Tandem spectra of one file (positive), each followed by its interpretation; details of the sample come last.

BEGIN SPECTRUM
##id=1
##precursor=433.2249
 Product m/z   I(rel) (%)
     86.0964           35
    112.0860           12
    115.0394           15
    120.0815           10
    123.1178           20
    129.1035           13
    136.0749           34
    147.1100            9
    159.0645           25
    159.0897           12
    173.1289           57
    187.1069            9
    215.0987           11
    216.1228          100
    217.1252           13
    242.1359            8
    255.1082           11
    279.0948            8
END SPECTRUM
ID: Fragments with one fitting formula: 120.0815 C8H10N+, 115.0394 C5H7O3+, 112.0860 C5H10N3+, 86.0964 C5H12N+. Often a marker: 86.0964 (leucine or isoleucine immonium); isomers are possible. Retention time: 206 s.

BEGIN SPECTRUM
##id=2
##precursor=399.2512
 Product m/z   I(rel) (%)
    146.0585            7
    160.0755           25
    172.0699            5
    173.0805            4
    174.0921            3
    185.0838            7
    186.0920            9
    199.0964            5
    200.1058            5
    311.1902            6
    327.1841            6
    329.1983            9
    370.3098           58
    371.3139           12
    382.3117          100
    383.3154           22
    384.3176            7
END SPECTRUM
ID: Composition C18H40O7P+; not identified further. A better scan would help confirm this. Much of the strong signal is not assigned to this ion. Retention time: 410 s.

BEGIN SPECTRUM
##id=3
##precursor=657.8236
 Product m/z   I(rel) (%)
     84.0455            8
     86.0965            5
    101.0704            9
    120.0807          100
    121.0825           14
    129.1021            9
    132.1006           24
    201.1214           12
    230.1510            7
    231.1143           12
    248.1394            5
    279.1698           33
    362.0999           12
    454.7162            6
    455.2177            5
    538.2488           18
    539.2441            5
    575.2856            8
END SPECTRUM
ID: Fragments with one fitting formula: 120.0807 C8H10N+, 101.0704 C4H9N2O+, 86.0965 C5H12N+. Often a marker: 120.0807 (phenylalanine immonium); isomers are possible. Retention time: 258 s.

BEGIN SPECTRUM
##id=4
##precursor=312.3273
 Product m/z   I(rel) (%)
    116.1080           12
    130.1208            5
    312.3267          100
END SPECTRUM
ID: Composition C20H42NO+; not identified further. A better scan would help confirm this. Retention time: 538 s.

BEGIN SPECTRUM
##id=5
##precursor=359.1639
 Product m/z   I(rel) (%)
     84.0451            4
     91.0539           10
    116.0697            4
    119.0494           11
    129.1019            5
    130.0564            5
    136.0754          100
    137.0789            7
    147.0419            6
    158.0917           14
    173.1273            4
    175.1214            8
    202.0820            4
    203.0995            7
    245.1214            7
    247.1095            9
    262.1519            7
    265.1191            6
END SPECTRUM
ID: Fragments with one fitting formula: 158.0917 C6H12N3O2+, 91.0539 C7H7+. Retention time: 44 s.

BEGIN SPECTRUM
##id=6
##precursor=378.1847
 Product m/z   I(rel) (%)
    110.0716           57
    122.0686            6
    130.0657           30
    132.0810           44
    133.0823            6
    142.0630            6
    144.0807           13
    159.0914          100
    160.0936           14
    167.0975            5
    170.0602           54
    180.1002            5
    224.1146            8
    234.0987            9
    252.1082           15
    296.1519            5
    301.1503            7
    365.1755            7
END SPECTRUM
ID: Fragments with one fitting formula: 159.0914 C10H11N2+, 144.0807 C10H10N+, 132.0810 C9H10N+, 130.0657 C9H8N+. Often a marker: 159.0914 (tryptophan immonium), 130.0657 (indole methylene); isomers are possible. Retention time: 220 s.

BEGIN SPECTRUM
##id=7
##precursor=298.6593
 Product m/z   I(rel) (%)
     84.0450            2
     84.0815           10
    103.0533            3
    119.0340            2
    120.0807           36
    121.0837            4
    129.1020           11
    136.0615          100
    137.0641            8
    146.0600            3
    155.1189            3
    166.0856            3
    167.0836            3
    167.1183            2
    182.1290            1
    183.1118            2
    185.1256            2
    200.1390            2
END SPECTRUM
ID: Fragments with one fitting formula: 84.0815 C5H10N+. Retention time: 65 s.

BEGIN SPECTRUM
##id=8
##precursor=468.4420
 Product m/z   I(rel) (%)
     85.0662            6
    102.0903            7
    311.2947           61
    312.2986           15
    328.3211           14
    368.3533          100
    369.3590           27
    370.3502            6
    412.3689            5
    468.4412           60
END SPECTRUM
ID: [M+H]+ of C29H57NO3; a weak lead is CCCCCCCCCCCCCCCCCC(=O)OCCN1C(C)(C)CC(O)CC1(C)C or something close to it. Confidence 0.63. Retention time: 501 s.
Candidates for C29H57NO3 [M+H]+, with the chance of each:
- CCCCCCCCCCCCCCCCCC(=O)OCCN1C(C)(C)CC(O)CC1(C)C (63%)
- something else (37%)
Assigned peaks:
- m/z 468.4412 C29H58NO3+ precursor
- m/z 368.3533 C23H46NO2+ loss of C6H12O
- m/z 328.3211 C20H42NO2+ loss of C9H16O
- m/z 311.2947 C20H39O2+ loss of C9H19NO
- m/z 102.0903 C5H12NO+

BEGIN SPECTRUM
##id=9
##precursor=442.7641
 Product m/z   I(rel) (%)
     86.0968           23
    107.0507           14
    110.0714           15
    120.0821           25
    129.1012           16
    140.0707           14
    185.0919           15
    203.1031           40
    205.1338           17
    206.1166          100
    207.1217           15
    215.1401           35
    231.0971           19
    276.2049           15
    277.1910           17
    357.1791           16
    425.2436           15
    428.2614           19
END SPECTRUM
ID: Fragments with one fitting formula: 140.0707 C7H10NO2+, 86.0968 C5H12N+. Often a marker: 86.0968 (leucine or isoleucine immonium); isomers are possible. Retention time: 186 s.

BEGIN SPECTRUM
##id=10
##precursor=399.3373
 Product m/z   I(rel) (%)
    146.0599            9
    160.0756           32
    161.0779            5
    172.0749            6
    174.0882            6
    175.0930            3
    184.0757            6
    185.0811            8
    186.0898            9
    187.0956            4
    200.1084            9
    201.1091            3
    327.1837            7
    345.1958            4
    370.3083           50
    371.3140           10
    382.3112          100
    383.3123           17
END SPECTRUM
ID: Mass differences fit NH3 to 382.3112. Formula candidates: C26H43N2O+ 0.97. If right, neutral C26H42N2O, [M+H]+. If C26H43N2O+: peaks explained: 382.3112 C26H40NO+, 370.3083 C25H40NO+, 184.0757 C12H10NO+, 172.0749 C11H10NO+, 160.0756 C10H10NO+, 146.0599 C9H8NO+. Retention time: 411 s.

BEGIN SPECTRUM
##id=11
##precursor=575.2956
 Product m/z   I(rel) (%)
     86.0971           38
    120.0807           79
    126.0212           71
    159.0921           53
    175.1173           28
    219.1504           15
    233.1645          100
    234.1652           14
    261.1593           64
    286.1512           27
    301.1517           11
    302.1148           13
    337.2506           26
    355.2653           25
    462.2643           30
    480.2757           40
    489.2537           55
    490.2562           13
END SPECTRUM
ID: Fragments with one fitting formula: 120.0807 C8H10N+, 86.0971 C5H12N+. Often a marker: 120.0807 (phenylalanine immonium), 86.0971 (leucine or isoleucine immonium); isomers are possible. Retention time: 239 s.

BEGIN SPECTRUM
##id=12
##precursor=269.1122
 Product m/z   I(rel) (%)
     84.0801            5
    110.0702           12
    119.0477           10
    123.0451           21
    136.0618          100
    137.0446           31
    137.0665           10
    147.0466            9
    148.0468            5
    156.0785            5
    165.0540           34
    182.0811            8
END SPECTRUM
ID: Composition C12H17N2O5+; not identified further. A better scan would help confirm this. Retention time: 26 s.

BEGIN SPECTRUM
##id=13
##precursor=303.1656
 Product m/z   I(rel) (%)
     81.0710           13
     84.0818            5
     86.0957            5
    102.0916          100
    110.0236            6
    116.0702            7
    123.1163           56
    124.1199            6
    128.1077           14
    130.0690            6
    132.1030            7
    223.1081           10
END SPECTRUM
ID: Fragments with one fitting formula: 128.1077 C7H14NO+, 123.1163 C9H15+, 116.0702 C5H10NO2+, 110.0236 C5H4NO2+, 102.0916 C5H12NO+, 86.0957 C5H12N+. Formula candidates: C12H23N4O5+ 0.43. Retention time: 48 s.

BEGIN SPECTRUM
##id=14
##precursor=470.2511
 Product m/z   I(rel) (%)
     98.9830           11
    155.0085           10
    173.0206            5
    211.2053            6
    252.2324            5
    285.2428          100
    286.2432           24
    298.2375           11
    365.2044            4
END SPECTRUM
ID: Likely the lipid LPS 14:0 (C20H40NO9P, [M+H]+). Confidence 0.73. Retention time: 344 s.
Assigned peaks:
- m/z 298.2375 C17H32NO3+ loss of C3H9O6P
- m/z 285.2428 C17H33O3+ loss of C3H8NO6P
- m/z 252.2324 C16H30NO+
- m/z 211.2053 C14H27O+
- m/z 173.0206 C3H10O6P+

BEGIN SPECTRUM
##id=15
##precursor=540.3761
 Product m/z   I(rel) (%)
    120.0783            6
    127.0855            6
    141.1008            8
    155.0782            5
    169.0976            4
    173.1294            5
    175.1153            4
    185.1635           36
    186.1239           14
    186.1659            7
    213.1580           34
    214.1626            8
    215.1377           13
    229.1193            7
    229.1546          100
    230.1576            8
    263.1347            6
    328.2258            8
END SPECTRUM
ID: C27H50N5O6+; most likely C27H49N5O6 as [M+H]+. No structure assigned. Confidence 0.90. Retention time: 226 s.
Assigned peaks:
- m/z 263.1347 C9H19N4O5+
- m/z 229.1546 C11H21N2O3+
- m/z 229.1193 C10H17N2O4+
- m/z 186.1239 C8H16N3O2+
- m/z 169.0976 C8H13N2O2+
- m/z 127.0855 C6H11N2O+

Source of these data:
Organism or sample type: Mus musculus
Mass spectrometer: impact
Sample: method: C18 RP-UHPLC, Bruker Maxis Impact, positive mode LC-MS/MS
Keywords: GNPS, Metabolomics, mus musculus
MassIVE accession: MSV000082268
